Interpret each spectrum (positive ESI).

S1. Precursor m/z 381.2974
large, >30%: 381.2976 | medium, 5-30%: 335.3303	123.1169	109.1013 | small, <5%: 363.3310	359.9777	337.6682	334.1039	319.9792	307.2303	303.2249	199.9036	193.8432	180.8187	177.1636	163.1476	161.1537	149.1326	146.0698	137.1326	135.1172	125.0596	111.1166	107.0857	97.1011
Ion formula probably C21H42NaO4+. A better scan would help confirm this. Estimated probability 0.76. Retention time: 29.3 min.
Peak assignments: 97.1011 = C7H13+ | 107.0857 = C8H11+ | 109.1013 = C8H13+ | 111.1166 = C8H15+ | 123.1169 = C9H15+ | 125.0596 = C7H9O2+ | 135.1172 = C10H15+ | 137.1326 = C10H17+ | 149.1326 = C11H17+ | 161.1537 = C9H21O2+ | 163.1476 = C12H19+ | 177.1636 = C13H21+ | 381.2976 = C21H42NaO4+ precursor

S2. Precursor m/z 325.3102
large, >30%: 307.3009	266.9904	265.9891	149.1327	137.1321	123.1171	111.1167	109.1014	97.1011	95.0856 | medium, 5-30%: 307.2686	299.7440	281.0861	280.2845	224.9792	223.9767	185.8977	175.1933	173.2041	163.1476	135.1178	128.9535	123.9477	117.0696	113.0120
Ion formula probably C21H41O2+. Retention time: 29.5 min.

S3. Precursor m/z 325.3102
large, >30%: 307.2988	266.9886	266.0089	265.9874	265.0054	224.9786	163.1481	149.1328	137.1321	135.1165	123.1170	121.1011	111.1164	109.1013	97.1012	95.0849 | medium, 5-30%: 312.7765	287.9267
Ion C21H41O2+, likely [M+H]+ of C21H40O2; structure open. Estimated probability 0.72. Retention time: 30.6 min.
Peak assignments: 95.0849 = C7H11+ | 97.1012 = C7H13+ | 109.1013 = C8H13+ | 111.1164 = C8H15+ | 121.1011 = C9H13+ | 123.1170 = C9H15+ | 135.1165 = C10H15+ | 137.1321 = C10H17+ | 149.1328 = C11H17+ | 163.1481 = C12H19+ | 307.2988 = C21H39O+ loss of H2O

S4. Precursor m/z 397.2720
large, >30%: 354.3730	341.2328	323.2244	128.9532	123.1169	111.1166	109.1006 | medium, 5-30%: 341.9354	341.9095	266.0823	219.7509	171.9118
By mass alone: 123.1169 C9H15+, 111.1166 C8H15+, 109.1006 C8H13+. Formula: undetermined. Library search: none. Retention time: 30.8 min.

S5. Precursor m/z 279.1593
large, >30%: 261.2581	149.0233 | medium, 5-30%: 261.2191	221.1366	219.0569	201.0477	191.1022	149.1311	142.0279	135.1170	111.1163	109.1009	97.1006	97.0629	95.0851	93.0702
Ion C16H23O4+, likely [M+H]+ of C16H22O4; structure open. Class: Benzene and substituted derivatives. Estimated probability 0.80. Retention time: 31.1 min.
Peak assignments: 93.0702 = C7H9+ | 95.0851 = C7H11+ | 97.1006 = C7H13+ | 109.1009 = C8H13+ | 111.1163 = C8H15+ | 135.1170 = C10H15+ | 149.0233 = C8H5O3+
Chance of each structure for C16H22O4 [M+H]+: Dibutyl phthalate, CCCCOC(=O)c1ccccc1C(=O)OCCCC, p=11% | Diisobutyl phthalate, CC(C)COC(=O)c1ccccc1C(=O)OCC(C)C, p=3% | other, p=86%

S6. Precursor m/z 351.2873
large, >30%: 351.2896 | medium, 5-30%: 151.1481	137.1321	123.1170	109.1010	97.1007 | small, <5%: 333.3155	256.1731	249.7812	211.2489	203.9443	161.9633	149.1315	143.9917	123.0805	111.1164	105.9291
By mass alone: 151.1481 C11H19+, 137.1321 C10H17+, 123.1170 C9H15+, 123.0805 C8H11O+, 111.1164 C8H15+, 109.1010 C8H13+, 97.1007 C7H13+. Tentative formulas, best first: C20H40NaO3+, score 0.10. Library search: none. Retention time: 31.8 min.

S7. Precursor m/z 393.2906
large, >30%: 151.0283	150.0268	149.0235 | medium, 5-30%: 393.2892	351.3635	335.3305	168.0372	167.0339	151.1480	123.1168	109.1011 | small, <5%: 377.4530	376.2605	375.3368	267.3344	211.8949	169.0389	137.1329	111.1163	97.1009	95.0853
By mass alone: 151.1480 C11H19+, 123.1168 C9H15+, 109.1011 C8H13+. Formula: undetermined. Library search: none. Retention time: 31.9 min.

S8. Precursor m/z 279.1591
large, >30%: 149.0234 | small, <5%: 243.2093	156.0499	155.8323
Ion C16H23O4+, likely [M+H]+ of C16H22O4; structure open. Estimated probability 0.78. Retention time: 32.0 min.
Peak assignments: 149.0234 = C8H5O3+
Chance of each structure for C16H22O4 [M+H]+: Dibutyl phthalate, CCCCOC(=O)c1ccccc1C(=O)OCCCC, p=30% | Diisobutyl phthalate, CC(C)COC(=O)c1ccccc1C(=O)OCC(C)C, p=7% | Octyl hydrogen phthalate, CCCCCCCCOC(=O)c1ccccc1C(=O)O, p=7% | other, p=56%

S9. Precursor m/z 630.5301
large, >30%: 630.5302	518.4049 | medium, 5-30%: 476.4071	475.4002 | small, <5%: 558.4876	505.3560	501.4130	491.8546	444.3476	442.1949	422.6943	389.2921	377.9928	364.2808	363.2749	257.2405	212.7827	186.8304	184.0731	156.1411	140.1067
Tentative formulas, best first: C36H72NO7+, score 0.82. Assuming C36H72NO7+: fragments: 558.4876 C36H64NO3+, 518.4049 C28H56NO7+, 501.4130 C29H57O6+, 475.4002 C27H55O6+, 363.2749 C19H39O6+. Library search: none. Retention time: 33.0 min.

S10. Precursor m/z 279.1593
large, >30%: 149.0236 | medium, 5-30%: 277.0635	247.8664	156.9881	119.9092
Ion C16H23O4+, likely [M+H]+ of C16H22O4; structure open. Estimated probability 0.78. Retention time: 33.0 min.
Peak assignments: 149.0236 = C8H5O3+
Chance of each structure for C16H22O4 [M+H]+: Diisobutyl phthalate, CC(C)COC(=O)c1ccccc1C(=O)OCC(C)C, p=30% | Dibutyl phthalate, CCCCOC(=O)c1ccccc1C(=O)OCCCC, p=6% | Octyl hydrogen phthalate, CCCCCCCCOC(=O)c1ccccc1C(=O)O, p=6% | other, p=58%

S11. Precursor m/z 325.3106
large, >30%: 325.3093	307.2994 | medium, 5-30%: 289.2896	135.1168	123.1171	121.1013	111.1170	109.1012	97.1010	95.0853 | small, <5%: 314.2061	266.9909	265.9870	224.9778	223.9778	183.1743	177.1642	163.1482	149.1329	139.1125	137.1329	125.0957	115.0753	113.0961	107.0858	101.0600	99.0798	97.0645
Ion C21H41O2+, likely [M+H]+ of C21H40O2; structure open. Estimated probability 0.92. Retention time: 33.1 min.
Peak assignments: 95.0853 = C7H11+ | 97.1010 = C7H13+ | 99.0798 = C6H11O+ | 107.0858 = C8H11+ | 109.1012 = C8H13+ | 111.1170 = C8H15+ | 113.0961 = C7H13O+ | 121.1013 = C9H13+ | 123.1171 = C9H15+ | 125.0957 = C8H13O+ | 135.1168 = C10H15+ | 137.1329 = C10H17+ | 139.1125 = C9H15O+ | 149.1329 = C11H17+ | 163.1482 = C12H19+ | 177.1642 = C13H21+ | 289.2896 = C21H37+ loss of 2 H2O | 307.2994 = C21H39O+ loss of H2O | 325.3093 = C21H41O2+ precursor

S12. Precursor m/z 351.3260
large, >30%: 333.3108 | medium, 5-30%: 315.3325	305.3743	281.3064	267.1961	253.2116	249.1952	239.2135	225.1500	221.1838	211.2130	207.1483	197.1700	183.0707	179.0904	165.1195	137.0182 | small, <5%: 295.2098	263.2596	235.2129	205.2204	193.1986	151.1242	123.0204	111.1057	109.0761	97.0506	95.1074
The ion is C23H43O2+. A better scan would help confirm this. Retention time: 33.4 min.

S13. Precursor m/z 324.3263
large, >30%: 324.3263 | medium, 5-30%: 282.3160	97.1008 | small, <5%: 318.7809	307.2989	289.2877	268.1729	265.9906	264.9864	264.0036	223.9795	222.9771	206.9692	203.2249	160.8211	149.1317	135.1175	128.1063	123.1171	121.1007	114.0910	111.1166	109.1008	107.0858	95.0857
A weak lead: FA 21:1 amide, C21H41NO, [M+H]+. Estimated probability 0.51. Retention time: 33.6 min.
Peak assignments: 95.0857 = C7H11+ | 97.1008 = C7H13+ | 107.0858 = C8H11+ | 109.1008 = C8H13+ | 111.1166 = C8H15+ | 114.0910 = C6H12NO+ | 121.1007 = C9H13+ | 123.1171 = C9H15+ | 128.1063 = C7H14NO+ | 135.1175 = C10H15+ | 149.1317 = C11H17+ | 282.3160 = C19H40N+ loss of C2H2O | 307.2989 = C21H39O+ loss of NH3 | 324.3263 = C21H42NO+ precursor

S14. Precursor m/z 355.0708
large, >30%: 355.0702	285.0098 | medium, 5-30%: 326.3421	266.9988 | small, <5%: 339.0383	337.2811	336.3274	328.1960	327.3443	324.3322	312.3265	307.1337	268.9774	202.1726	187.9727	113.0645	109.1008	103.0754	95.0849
Likely siloxane background ion. Estimated probability 0.95. Retention time: 33.7 min.

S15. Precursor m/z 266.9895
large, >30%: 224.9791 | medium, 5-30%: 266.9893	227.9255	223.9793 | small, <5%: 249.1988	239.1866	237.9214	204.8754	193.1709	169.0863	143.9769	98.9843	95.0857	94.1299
Likely inorganic or metal-containing ion. Estimated probability 0.80. Retention time: 33.7 min.

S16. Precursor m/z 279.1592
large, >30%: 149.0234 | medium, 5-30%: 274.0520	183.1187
Ion C16H23O4+, likely [M+H]+ of C16H22O4; structure open. Estimated probability 0.78. Retention time: 34.1 min.
Peak assignments: 149.0234 = C8H5O3+
Chance of each structure for C16H22O4 [M+H]+: Dibutyl phthalate, CCCCOC(=O)c1ccccc1C(=O)OCCCC, p=30% | Diisobutyl phthalate, CC(C)COC(=O)c1ccccc1C(=O)OCC(C)C, p=6% | Octyl hydrogen phthalate, CCCCCCCCOC(=O)c1ccccc1C(=O)O, p=5% | other, p=59%

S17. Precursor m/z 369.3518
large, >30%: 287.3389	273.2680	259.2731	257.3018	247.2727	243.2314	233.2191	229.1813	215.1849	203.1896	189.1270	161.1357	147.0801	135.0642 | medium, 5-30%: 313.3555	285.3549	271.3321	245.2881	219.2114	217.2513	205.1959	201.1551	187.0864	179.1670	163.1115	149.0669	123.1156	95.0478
The ion is C27H45+. A better scan would help confirm this. Much of the strong signal is not assigned to this ion. Retention time: 34.2 min.

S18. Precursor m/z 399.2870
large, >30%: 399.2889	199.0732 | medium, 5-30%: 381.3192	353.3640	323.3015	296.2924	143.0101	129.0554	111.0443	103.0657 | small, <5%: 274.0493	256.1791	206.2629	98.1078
By mass alone: 129.0554 C6H9O3+, 111.0443 C6H7O2+. Formula: undetermined. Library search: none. Retention time: 34.3 min.

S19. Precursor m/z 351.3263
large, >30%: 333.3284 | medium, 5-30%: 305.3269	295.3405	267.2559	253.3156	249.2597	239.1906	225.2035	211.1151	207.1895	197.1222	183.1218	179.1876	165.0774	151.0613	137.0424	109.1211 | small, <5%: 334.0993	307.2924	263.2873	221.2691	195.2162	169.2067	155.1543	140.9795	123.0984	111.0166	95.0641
The ion is C23H43O2+. A better scan would help confirm this. Much of the strong signal is not assigned to this ion. Retention time: 34.4 min.

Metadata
Organism: Homo sapiens
Acquired on: LTQ Orbitrap Velos
Study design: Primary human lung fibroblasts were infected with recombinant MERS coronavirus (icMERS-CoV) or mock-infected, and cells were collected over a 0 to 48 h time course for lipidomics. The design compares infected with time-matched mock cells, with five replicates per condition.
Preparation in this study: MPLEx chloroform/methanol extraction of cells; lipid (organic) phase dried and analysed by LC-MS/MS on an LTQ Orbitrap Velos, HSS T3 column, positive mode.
Material: primary lung fibroblasts
Treatment: icMERS-CoV infection
Method: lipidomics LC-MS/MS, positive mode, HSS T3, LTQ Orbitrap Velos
Time: 12 h
Project: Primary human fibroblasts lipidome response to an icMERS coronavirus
